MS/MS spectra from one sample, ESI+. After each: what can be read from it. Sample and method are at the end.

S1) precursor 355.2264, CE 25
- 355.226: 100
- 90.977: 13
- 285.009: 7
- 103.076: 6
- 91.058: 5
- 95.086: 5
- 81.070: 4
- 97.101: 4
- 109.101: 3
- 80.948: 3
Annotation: Best ion formula, uncertain: C23H31O3+. The call may need more than this one scan. The spectrum may be mixed. Elutes at 241 s.

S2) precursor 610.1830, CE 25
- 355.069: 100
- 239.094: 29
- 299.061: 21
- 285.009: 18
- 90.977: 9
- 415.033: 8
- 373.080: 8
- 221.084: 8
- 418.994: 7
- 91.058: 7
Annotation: Reads as siloxane background ion. Elutes at 243 s.

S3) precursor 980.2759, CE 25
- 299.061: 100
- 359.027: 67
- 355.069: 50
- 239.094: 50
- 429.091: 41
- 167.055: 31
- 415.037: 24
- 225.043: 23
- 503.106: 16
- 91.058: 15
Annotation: Reads as siloxane background ion. Elutes at 242 s.

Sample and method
Organism: Homo sapiens
MS platform: ABI Sciex 6600 TripleTOF
This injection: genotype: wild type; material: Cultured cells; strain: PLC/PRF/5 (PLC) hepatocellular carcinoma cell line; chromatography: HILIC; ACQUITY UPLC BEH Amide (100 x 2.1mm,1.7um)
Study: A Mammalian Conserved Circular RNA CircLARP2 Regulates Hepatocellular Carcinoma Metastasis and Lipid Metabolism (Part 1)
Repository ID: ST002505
